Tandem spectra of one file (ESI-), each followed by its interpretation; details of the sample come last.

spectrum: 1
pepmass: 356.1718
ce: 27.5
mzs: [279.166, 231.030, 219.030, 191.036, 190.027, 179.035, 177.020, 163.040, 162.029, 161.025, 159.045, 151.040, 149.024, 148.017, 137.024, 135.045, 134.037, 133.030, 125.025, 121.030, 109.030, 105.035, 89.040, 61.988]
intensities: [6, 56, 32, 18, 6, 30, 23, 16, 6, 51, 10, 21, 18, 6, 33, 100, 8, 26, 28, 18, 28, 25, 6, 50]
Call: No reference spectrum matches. Formula candidates: C17H26NO7- (score 0.74, explains 87%). Under C17H26NO7-: fragments: 191.036 C10H7O4-, 179.035 C9H7O4-, 177.020 C9H5O4-, 163.040 C9H7O3-, 161.025 C9H5O3-, 159.045 C10H7O2-, 151.040 C8H7O3-, 149.024 C8H5O3-, 137.024 C7H5O3-, 135.045 C8H7O2-, 133.030 C8H5O2-, 125.025 C6H5O3-, 121.030 C7H5O2-, 109.030 C6H5O2-, 105.035 C7H5O-, 89.040 C7H5-.

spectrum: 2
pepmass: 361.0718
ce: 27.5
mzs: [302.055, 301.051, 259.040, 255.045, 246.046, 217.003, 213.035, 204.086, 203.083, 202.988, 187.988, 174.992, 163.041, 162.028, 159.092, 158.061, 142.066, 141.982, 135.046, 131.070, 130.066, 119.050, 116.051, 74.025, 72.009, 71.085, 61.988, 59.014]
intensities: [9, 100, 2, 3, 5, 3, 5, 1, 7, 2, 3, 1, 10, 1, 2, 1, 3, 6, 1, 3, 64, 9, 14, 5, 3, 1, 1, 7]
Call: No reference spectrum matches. Formula: undetermined. Precursor loses C2H4O2 to 301.051. Low-mass fragments fit 130.066 C9H8N-, 116.051 C8H6N-, 59.014 C2H3O2-.

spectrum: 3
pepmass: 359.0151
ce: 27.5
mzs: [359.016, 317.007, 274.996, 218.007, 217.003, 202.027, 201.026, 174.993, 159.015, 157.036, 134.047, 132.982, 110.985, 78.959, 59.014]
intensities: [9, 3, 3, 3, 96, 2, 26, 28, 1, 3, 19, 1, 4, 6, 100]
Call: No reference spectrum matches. Formula: undetermined. Low-mass fragments fit 134.047 C5H4N5-, 59.014 C2H3O2-. Commonly read as 134.047 (deprotonated adenine), though other structures fit.

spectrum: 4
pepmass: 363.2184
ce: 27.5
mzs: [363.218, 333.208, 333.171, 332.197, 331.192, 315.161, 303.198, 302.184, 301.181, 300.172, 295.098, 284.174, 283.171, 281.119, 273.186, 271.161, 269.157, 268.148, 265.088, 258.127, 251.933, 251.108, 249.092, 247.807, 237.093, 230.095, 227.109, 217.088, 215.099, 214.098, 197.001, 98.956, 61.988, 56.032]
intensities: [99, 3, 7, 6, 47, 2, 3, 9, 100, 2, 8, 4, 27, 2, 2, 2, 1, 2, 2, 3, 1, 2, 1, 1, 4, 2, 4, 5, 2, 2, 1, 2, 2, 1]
ion: ["C21H31O5- (precursor)", null, "C19H25O5- loss of C2H6", null, "C20H27O4- loss of CH4O", null, null, null, "C19H25O3- loss of C2H6O2", null, null, null, "C19H23O2- loss of C2H8O3", null, null, null, null, null, null, null, null, null, null, null, null, null, null, "C13H13O3-", null, null, null, null, null, null]
Call: Tentative composition C21H31O5-.

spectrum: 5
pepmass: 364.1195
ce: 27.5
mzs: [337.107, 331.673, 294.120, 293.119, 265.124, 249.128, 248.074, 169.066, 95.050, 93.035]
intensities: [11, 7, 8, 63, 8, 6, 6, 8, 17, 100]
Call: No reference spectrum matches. Formula candidates: C21H18NO5- (score 0.80, explains 75%). Top candidate: [M-H]- of C21H19NO5. Under C21H18NO5-: main product ions: 337.107 C20H17O5-, 293.119 C19H17O3-, 265.124 C18H17O2-, 169.066 C12H9O-, 95.050 C6H7O-, 93.035 C6H5O-.

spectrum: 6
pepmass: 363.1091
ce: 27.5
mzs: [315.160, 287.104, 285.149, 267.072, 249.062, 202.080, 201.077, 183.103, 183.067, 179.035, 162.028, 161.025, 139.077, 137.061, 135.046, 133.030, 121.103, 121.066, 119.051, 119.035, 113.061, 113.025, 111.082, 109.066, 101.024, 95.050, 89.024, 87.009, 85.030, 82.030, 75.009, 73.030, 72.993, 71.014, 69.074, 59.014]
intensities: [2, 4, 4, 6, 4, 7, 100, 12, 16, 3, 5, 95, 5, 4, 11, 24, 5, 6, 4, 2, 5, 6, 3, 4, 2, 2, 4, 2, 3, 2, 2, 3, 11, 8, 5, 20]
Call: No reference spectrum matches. Formula candidates: C18H19O8- (score 0.71, explains 83%). Top candidate: [M-H]- of C18H20O8. Under C18H19O8-: peaks explained: 201.077 C9H13O5-, 183.103 C10H15O3-, 183.067 C9H11O4-, 161.025 C9H5O3-, 139.077 C8H11O2-, 135.046 C8H7O2-, 133.030 C8H5O2-, 121.103 C9H13-, 121.066 C8H9O-, 113.061 C6H9O2-, 113.025 C5H5O3-, 89.024 C3H5O3-, 72.993 C2HO3-, 71.014 C3H3O2-, 59.014 C2H3O2-.

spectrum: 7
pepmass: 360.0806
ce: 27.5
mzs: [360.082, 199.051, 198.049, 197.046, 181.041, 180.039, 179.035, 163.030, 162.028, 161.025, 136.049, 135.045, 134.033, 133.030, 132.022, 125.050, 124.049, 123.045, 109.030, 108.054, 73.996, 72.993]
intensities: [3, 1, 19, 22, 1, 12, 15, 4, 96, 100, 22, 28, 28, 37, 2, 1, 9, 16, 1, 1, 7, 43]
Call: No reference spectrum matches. Formula: undetermined. Low-mass fragments fit 123.045 C7H7O2-, 72.993 C2HO3-.

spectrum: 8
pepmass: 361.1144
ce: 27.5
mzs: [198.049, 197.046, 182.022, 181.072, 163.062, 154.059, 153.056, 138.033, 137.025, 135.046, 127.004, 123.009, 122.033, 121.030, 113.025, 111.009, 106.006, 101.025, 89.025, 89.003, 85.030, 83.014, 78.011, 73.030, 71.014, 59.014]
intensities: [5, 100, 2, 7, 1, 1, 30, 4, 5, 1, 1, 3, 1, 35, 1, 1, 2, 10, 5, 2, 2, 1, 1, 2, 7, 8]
ion: [null, "C9H9O5-", null, "C6H13O6-", null, null, "C8H9O3-", null, "C7H5O3-", null, null, null, null, "C7H5O2-", null, null, null, "C4H5O3-", "C3H5O3-", null, null, null, null, null, "C3H3O2-", "C2H3O2-"]
Call: [M-H]- of C15H22O10; best candidate, uncertain: 2,3,4,5,6-pentahydroxyhexyl 4-hydroxy-3,5-dimethoxybenzoate, COc1cc(C(=O)OCC(O)C(O)C(O)C(O)CO)cc(OC)c1O. Class: Benzene and substituted derivatives.
Ranked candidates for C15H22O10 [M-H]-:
53% 2,3,4,5,6-pentahydroxyhexyl 4-hydroxy-3,5-dimethoxybenzoate, COc1cc(C(=O)OCC(O)C(O)C(O)C(O)CO)cc(OC)c1O
47% not listed

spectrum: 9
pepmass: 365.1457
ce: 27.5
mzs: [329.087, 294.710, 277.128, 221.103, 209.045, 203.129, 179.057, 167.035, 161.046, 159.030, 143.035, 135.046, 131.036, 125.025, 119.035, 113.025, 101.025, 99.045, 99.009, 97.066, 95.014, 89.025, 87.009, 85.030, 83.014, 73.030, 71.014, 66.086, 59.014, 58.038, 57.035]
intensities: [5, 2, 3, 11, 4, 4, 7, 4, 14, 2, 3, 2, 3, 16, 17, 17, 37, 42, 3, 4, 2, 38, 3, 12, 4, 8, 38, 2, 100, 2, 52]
ion: [null, null, null, "C9H17O6-", null, null, "C6H11O6-", null, "C6H9O5-", null, null, null, null, "C6H5O3-", "C4H7O4-", "C5H5O3-", "C4H5O3-", "C5H7O2-", null, null, null, "C3H5O3-", null, "C4H5O2-", "C4H3O2-", "C3H5O2-", "C3H3O2-", null, "C2H3O2-", null, "C3H5O-"]
Call: [M-H]- of C15H26O10; a weak lead is CC(C)OC1OC(COC(=O)CC(C)(O)CC(=O)O)C(O)C(O)C1O or something close to it. Class: Saccharolipids.
Ranked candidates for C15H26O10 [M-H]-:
26% CC(C)OC1OC(COC(=O)CC(C)(O)CC(=O)O)C(O)C(O)C1O
8% CC(C)OC1OC(CO)C(OC(=O)CC(C)(O)CC(=O)O)C(O)C1O
66% not listed

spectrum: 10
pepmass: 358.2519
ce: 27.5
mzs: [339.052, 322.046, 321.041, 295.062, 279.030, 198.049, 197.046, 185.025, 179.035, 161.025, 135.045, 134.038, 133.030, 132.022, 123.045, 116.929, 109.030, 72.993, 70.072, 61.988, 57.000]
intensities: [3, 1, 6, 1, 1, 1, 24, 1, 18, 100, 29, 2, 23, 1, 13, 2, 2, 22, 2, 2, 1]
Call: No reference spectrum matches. Formula: undetermined. Low-mass fragments fit 123.045 C7H7O2-, 72.993 C2HO3-.

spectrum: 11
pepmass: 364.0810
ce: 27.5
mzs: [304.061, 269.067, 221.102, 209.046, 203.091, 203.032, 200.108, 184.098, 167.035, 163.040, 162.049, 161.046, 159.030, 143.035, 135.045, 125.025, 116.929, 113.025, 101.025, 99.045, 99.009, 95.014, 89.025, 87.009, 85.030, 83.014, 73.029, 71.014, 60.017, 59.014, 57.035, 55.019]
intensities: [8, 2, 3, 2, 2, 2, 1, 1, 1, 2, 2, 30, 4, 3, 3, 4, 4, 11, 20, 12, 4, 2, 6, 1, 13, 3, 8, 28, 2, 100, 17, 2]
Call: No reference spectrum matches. Formula: undetermined. Low-mass fragments fit 161.046 C6H9O5-, 113.025 C5H5O3-, 101.025 C4H5O3-, 99.045 C5H7O2-, 89.025 C3H5O3-, 85.030 C4H5O2-, 73.029 C3H5O2-, 71.014 C3H3O2-, 59.014 C2H3O2-, 57.035 C3H5O-. Commonly read as 161.046 (hexose fragment), though other structures fit.

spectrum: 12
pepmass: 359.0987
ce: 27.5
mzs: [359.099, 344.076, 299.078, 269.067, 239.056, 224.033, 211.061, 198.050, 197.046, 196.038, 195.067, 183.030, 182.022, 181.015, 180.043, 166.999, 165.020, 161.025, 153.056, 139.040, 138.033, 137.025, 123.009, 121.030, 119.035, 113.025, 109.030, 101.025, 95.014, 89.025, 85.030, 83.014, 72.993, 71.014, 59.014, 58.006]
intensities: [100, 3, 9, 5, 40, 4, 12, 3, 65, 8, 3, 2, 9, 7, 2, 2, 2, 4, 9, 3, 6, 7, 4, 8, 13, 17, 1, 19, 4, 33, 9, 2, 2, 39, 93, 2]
ion: ["C15H19O10- (precursor)", null, "C13H15O8- loss of C2H4O2", "C12H13O7- loss of C3H6O3", "C11H11O6-", null, "C10H11O5-", null, "C9H9O5-", null, null, null, null, "C8H5O5-", null, null, null, "C9H5O3-", "C8H9O3-", null, null, "C7H5O3-", null, "C7H5O2-", "C4H7O4-", "C5H5O3-", null, "C4H5O3-", "C5H3O2-", "C3H5O3-", "C4H5O2-", null, null, "C3H3O2-", "C2H3O2-", null]
Call: [M-H]- of C15H20O10; a weak lead is COc1cc(C(=O)OCC2OC(O)C(O)C(O)C2O)cc(OC)c1O or something close to it. Class: Tannins.
Ranked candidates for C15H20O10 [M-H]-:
64% COc1cc(C(=O)OCC2OC(O)C(O)C(O)C2O)cc(OC)c1O
36% not listed

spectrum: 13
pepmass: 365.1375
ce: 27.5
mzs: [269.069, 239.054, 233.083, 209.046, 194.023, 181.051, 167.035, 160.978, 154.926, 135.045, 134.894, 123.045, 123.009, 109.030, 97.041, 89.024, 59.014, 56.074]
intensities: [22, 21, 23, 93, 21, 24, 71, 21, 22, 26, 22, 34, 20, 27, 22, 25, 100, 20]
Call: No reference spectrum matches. Formula: undetermined. Low-mass fragments fit 123.045 C7H7O2-, 109.030 C6H5O2-, 97.041 C4H5N2O-, 89.024 C3H5O3-, 59.014 C2H3O2-. Commonly read as 89.024 (lactate), though other structures fit.

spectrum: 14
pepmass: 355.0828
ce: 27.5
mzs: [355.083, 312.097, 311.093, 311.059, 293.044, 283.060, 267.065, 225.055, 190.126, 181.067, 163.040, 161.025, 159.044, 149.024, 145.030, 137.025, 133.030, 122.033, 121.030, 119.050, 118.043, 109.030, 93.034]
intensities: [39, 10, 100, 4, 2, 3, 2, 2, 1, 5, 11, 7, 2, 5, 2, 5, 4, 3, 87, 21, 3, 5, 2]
ion: ["C19H15O7- (precursor)", null, "C18H15O5- loss of CO2", null, null, null, null, null, null, "C13H9O-", "C9H7O3-", "C9H5O3-", null, "C8H5O3-", null, "C7H5O3-", "C8H5O2-", null, "C7H5O2-", "C8H7O-", null, "C6H5O2-", null]
Call: Ion C19H15O7-, likely [M-H]- of C19H16O7; structure open.
Ranked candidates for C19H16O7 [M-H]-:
28% 4-[2-(4-acetylbenzoyl)oxyethoxycarbonyl]benzoic acid, CC(=O)c1ccc(C(=O)OCCOC(=O)c2ccc(C(=O)O)cc2)cc1
72% not listed

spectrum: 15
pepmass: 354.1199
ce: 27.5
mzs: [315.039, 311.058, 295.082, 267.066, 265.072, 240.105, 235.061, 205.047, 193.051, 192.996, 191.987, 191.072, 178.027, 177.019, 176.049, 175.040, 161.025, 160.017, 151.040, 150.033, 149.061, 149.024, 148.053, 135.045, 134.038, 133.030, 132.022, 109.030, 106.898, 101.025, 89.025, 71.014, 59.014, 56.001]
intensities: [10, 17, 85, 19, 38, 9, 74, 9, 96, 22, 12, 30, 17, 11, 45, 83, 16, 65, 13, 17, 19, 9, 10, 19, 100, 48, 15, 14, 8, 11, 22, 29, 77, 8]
ion: [null, null, "C14H15O7- loss of C2H5NO", null, "C13H13O6- loss of C3H7NO2", null, "C12H11O5-", null, "C10H9O4-", null, null, "C11H11O3-", "C9H6O4-•", "C9H5O4-", "C10H8O3-•", "C10H7O3-", "C9H5O3-", null, "C8H7O3-", "C8H6O3-•", "C9H9O2-", "C8H5O3-", null, "C8H7O2-", "C8H6O2-•", "C8H5O2-", null, "C6H5O2-", null, "C4H5O3-", "C3H5O3-", "C3H3O2-", "C2H3O2-", null]
Call: Tentative composition C16H20NO8-.

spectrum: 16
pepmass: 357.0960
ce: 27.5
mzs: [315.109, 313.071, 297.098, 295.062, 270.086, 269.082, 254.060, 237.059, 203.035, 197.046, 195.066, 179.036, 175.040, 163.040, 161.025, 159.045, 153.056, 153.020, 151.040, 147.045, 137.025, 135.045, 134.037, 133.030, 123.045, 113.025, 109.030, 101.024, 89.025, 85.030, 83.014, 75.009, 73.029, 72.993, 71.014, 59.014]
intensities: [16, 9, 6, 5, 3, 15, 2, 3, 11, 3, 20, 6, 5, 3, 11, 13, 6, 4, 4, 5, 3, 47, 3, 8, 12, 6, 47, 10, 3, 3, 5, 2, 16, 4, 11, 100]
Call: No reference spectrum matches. Formula: undetermined. Low-mass fragments fit 153.056 C8H9O3-, 123.045 C7H7O2-, 113.025 C5H5O3-, 109.030 C6H5O2-, 101.024 C4H5O3-, 73.029 C3H5O2-, 71.014 C3H3O2-, 59.014 C2H3O2-.
